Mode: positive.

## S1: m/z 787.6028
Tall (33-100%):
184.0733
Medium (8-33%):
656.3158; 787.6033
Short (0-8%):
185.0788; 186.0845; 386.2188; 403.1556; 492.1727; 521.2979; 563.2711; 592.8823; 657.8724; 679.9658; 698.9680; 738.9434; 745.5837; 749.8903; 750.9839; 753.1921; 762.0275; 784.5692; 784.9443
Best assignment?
Tentative composition C44H85NO8P+. The selected precursor is its M+1 isotope peak. It comes off at 4.4 min.

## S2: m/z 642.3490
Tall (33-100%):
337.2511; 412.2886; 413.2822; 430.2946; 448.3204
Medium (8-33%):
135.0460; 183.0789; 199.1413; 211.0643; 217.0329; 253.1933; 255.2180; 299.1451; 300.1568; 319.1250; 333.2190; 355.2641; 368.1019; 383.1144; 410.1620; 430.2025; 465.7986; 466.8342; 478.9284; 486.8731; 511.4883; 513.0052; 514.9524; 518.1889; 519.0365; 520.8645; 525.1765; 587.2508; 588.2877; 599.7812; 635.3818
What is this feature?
Tentative composition C32H52NO12+. It comes off at 2.9 min.
Candidates for C32H51NO12 [M+H]+, with the chance of each: CC(CCC(=O)NCC(=O)O)C1CCC2C3C(O)CC4CC(OC5OC(C(=O)O)C(O)C(O)C5O)CCC4(C)C3CC(O)C12C, p=15% | CC(CCC(=O)NCC(=O)O)C1CCC2C3CCC4CC(OC5OC(C(=O)O)C(O)C(O)C5O)CC(O)C4(C)C3CC(O)C12C, p=6% | none of these, p=79%
Assigned peaks: m/z 448.3204 C30H42NO2+ | m/z 430.2946 C26H40NO4+ | m/z 413.2822 C30H37O+ | m/z 368.1019 C16H18NO9+ | m/z 355.2641 C24H35O2+ | m/z 337.2511 C24H33O+ | m/z 333.2190 C24H29O+ | m/z 319.1250 C10H23O11+ | m/z 299.1451 C22H19O+ | m/z 253.1933 C19H25+ | m/z 217.0329 C8H9O7+ | m/z 135.0460 C8H7O2+

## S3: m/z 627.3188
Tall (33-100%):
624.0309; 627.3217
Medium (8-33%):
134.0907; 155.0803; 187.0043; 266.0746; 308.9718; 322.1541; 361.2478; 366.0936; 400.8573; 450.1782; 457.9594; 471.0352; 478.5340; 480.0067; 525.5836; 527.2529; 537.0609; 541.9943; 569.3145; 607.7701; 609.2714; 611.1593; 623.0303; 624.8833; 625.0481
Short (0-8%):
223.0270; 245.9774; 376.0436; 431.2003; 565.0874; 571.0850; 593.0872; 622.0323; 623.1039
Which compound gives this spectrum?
Tentative composition C31H43N6O8+. This spectrum alone may not be enough to confirm it. It comes off at 2.7 min.

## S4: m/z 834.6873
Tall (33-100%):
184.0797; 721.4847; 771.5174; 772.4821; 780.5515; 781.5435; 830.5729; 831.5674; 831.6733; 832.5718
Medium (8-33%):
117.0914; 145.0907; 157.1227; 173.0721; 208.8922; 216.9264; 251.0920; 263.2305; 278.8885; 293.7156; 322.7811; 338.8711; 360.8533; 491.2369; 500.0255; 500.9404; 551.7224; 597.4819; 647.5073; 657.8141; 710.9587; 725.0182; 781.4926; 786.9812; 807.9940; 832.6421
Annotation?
Tentative composition C48H93NNaO8+. Another ion of the same compound would help confirm this. Much of the strong signal is not assigned to this ion. It comes off at 6.5 min.

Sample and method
Source: Homo sapiens
Mass spectrometer: maXis
Preparation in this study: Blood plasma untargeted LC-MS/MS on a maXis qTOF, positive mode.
Sample: method: LC-MS/MS positive mode maXis; material: blood plasma; treatment: probe drugs (omeprazole, dextromethorphan, caffeine, midazolam); time: 120 min after dosing; clinical group: before antibiotics
Dataset: INN - Drug Metabolism Blood
